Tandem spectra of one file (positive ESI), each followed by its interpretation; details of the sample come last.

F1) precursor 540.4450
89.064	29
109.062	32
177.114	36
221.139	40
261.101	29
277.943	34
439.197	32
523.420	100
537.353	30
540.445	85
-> Tentative composition C28H62NO8+. A better scan would help confirm this. Retention 7.3 min.

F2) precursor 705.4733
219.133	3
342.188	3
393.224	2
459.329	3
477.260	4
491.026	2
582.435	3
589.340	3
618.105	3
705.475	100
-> Tentative composition C35H70NaO12+. This ion alone may not settle the call. Retention 7.4 min.

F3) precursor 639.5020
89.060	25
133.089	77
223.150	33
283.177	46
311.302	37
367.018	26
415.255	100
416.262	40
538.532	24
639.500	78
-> Tentative composition C34H71O10+. This ion alone may not settle the call. Much of the strong signal is not assigned to this ion. Retention 7.9 min.

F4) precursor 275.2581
89.060	13
103.077	17	C5H11O2+
107.070	10	C4H11O3+
109.103	13	C8H13+
175.899	16
237.114	21
256.263	11
256.877	13
257.246	100	C16H33O2+
258.254	69
-> C16H35O3+; most likely C16H34O3 as [M+H]+. No structure assigned. Retention 7.6 min.

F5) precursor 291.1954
145.098	11
161.061	100	C10H9O2+
161.095	14	C11H13O+
162.058	14
179.043	10
179.071	84	C10H11O3+
232.954	10
-> [M+H]+ of C18H26O3; probably Octinoxate, CCCCC(CC)COC(=O)C=Cc1ccc(OC)cc1 or a near isomer. Likely class: Cinnamic acids and derivatives. Retention 7.2 min.
Structure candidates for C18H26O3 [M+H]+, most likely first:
  Octinoxate, CCCCC(CC)COC(=O)C=Cc1ccc(OC)cc1, p=0.21
  octyl 3-(4-methoxyphenyl)prop-2-enoate, CCCCCCCCOC(=O)C=Cc1ccc(OC)cc1, p=0.06
  other, p=0.73

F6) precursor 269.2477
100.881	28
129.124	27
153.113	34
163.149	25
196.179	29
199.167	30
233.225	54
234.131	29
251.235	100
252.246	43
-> C17H33O2+; most likely C17H32O2 as [M+H]+. No structure assigned. Much of the strong signal is not assigned to this ion. Retention 7.4 min.

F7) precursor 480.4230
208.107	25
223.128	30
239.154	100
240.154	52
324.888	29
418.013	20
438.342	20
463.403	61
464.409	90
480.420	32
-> Tentative composition C26H58NO6+. A better scan would help confirm this. Much of the strong signal is not assigned to this ion. Retention 8.0 min.

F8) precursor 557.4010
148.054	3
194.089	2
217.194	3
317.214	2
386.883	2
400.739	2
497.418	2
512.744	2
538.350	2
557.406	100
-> Composition C29H58NaO8+; not identified further. This ion alone may not settle the call. Retention 7.9 min.

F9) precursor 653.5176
131.107	100	C7H15O2+
145.122	18	C8H17O2+
149.116	24	C7H17O3+
203.165	53	C11H23O3+
217.179	21	C12H25O3+
221.178	21	C11H25O4+
275.221	27	C15H31O4+
347.278	27
365.294	14	C19H41O6+
653.520	41	precursor
-> Tentative composition C35H73O10+. Retention 7.6 min.

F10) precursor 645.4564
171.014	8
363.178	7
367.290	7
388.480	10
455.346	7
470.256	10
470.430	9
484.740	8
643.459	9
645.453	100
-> Tentative composition C33H66NaO10+. This ion alone may not settle the call. Retention 7.9 min.

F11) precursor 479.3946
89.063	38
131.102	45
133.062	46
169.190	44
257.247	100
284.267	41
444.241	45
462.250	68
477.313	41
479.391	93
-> Composition C26H55O7+; not identified further. A better scan would help confirm this. Much of the strong signal is not assigned to this ion. Retention 7.2 min.

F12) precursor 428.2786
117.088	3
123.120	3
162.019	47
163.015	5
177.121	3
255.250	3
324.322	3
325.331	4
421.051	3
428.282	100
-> Tentative composition C21H43NNaO4S+. This ion alone may not settle the call. Retention 7.3 min.

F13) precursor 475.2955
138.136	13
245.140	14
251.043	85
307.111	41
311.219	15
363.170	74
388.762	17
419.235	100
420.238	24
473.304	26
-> Composition C28H44O4P+; not identified further. A better scan would help confirm this. Retention 7.4 min.

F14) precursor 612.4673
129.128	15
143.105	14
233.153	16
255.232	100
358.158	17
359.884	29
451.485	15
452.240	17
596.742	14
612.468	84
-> Composition C31H66NO10+; not identified further. A better scan would help confirm this. Retention 7.4 min.

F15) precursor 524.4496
89.057	13
133.085	15
222.143	9
283.177	100	C12H27O7+
284.176	17
507.428	79	C28H59O7+
508.423	31	C27H58NO7+
509.423	8
522.382	8
524.449	89	precursor
-> Tentative composition C28H62NO7+. Retention 7.9 min.

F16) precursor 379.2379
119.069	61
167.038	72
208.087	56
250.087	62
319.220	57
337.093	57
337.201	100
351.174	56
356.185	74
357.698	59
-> Composition C24H31N2O2+; not identified further. A better scan would help confirm this. Retention 7.3 min.

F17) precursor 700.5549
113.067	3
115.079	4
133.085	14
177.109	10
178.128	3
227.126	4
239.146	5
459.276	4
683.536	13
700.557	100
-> Tentative composition C36H78NO11+. A better scan would help confirm this. Retention 7.8 min.

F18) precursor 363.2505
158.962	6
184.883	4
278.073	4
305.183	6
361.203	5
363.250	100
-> Tentative composition C22H35O4+. A better scan would help confirm this. Retention 8.0 min.

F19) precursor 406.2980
140.037	100	C3H10NO3S+
406.298	65	precursor
-> [M+H]+ of C21H43NO4S; a weak lead is 2-[methyl(octadecanoyl)amino]ethanesulfonic acid, CCCCCCCCCCCCCCCCCC(=O)N(C)CCS(=O)(=O)O or something close to it. Likely class: Fatty Acyls. Retention 7.2 min.
Structure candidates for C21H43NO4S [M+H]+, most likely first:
  2-[methyl(octadecanoyl)amino]ethanesulfonic acid, CCCCCCCCCCCCCCCCCC(=O)N(C)CCS(=O)(=O)O, p=0.50
  other, p=0.50

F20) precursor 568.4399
253.221	6
255.231	100	C16H31O2+
256.234	20
291.166	7
311.270	7	C23H35+
343.251	6
413.294	6
430.249	7
494.201	5
568.439	57	precursor
-> C29H62NO9+; most likely C29H58O9 as [M+NH4]+. No structure assigned. A better scan would help confirm this. Retention 7.5 min.
Structure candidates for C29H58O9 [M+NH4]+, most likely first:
  CCCCCCCCCCCCCC(=O)OCCOCCOCCOCCOCCOCCOCCOC (in silico), p=0.19
  other, p=0.81

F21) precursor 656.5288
89.060	8
133.087	20
177.115	7
415.252	10	C18H39O10+
416.247	5	C17H38NO10+
639.505	17	C34H71O10+
640.519	7
646.180	4
653.467	8
656.530	100	precursor
-> Composition C34H74NO10+; not identified further. Likely class: Organooxygen compounds. A better scan would help confirm this. Retention 7.8 min.

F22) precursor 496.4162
133.087	14
159.115	11
175.107	12
193.019	14
229.193	11	C17H25+
247.166	12
403.245	11
437.339	20
479.396	100	C26H55O7+
480.400	10
-> [M+NH4]+ of C26H54O7; a weak lead is 3,6,9,12,15,18-Hexaoxadotriacontan-1-ol, CCCCCCCCCCCCCCOCCOCCOCCOCCOCCOCCO or something close to it. A better scan would help confirm this. Retention 7.4 min.
Structure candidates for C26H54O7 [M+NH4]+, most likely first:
  3,6,9,12,15,18-Hexaoxadotriacontan-1-ol, CCCCCCCCCCCCCCOCCOCCOCCOCCOCCOCCO, p=0.50
  other, p=0.50

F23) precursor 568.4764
89.061	7
133.086	21
177.116	6
221.133	5
327.204	45	C14H31O8+
327.313	5
551.450	45	C30H63O8+
552.455	20
553.465	7
568.476	100	precursor
-> [M+NH4]+ of C30H62O8; a weak lead is CCCCCCCCCCCCCCCCOCCOCCOCCOCCOCCOCCOCCO or something close to it. Likely class: Organooxygen compounds. Retention 7.9 min.
Structure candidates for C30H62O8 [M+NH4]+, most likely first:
  CCCCCCCCCCCCCCCCOCCOCCOCCOCCOCCOCCOCCO, p=0.59
  other, p=0.41

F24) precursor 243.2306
85.102	11	C6H13+
95.092	5
145.121	16	C8H17O2+
149.136	12
198.008	8
243.233	100	precursor
-> Tentative composition C15H31O2+. Retention 7.3 min.
Structure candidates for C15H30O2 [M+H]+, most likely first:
  Heptyl octanoate, CCCCCCCOC(=O)CCCCCCC, p=0.37
  other, p=0.63

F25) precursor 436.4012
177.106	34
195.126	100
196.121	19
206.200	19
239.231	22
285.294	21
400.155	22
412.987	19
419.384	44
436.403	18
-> Tentative composition C24H54NO5+. A better scan would help confirm this. Much of the strong signal is not assigned to this ion. Retention 8.0 min.

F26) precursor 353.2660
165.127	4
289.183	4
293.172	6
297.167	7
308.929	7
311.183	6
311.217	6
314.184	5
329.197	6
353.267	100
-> Composition C19H38NaO4+; not identified further. This ion alone may not settle the call. Retention 7.2 min.

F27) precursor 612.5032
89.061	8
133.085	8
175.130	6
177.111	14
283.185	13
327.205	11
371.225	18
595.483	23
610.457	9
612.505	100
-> Tentative composition C32H70NO9+. Retention 7.9 min.

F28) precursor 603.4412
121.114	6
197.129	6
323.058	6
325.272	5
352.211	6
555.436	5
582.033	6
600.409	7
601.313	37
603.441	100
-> Losses from the precursor: CH4S to 555.436. Retention 7.4 min.

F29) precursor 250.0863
105.039	13
162.100	14
175.042	13
203.073	18
204.083	45	C15H10N+
222.090	25	C15H12NO+
232.077	100	C16H10NO+
233.077	30
234.078	15
250.085	77	precursor
-> C16H12NO2+; most likely C16H11NO2 as [M+H]+. No structure assigned. A better scan would help confirm this. Retention 7.3 min.

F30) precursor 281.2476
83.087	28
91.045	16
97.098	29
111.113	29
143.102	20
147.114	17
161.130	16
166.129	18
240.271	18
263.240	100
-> Composition C18H33O2+; not identified further. Much of the strong signal is not assigned to this ion. Retention 7.4 min.

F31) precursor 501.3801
95.086	30	C7H11+
227.126	100	C12H19O4+
228.131	22
243.122	25	C12H19O5+
245.138	76	C12H21O5+
284.116	25
313.270	25	C19H37O3+
483.378	45
484.370	50
499.364	24
-> Tentative composition C28H53O7+. Retention 7.8 min.

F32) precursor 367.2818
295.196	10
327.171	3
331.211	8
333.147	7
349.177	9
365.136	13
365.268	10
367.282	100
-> Composition C20H40NaO4+; not identified further. This ion alone may not settle the call. Retention 7.6 min.

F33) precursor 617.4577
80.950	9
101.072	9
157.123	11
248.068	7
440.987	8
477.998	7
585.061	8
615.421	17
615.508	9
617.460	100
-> Tentative composition C32H66NaO9+. This ion alone may not settle the call. Retention 7.9 min.

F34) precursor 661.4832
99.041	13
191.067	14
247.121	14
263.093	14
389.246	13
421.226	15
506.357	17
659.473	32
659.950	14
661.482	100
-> Tentative composition C34H70NaO10+. This ion alone may not settle the call. Retention 7.9 min.

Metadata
Organism: Homo sapiens
Acquired on: maXis
Study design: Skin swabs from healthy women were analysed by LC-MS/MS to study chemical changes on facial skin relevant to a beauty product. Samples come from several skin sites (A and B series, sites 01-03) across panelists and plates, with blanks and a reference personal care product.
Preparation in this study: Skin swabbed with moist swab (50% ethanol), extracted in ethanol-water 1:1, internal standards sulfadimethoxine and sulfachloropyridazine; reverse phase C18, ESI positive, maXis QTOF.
Clinical group: healthy
Method: C18 reverse phase, ESI positive, maXis
Material: facial skin swab
Extract: ethanol-water 1:1
Title: Shiseido skin samples
Repository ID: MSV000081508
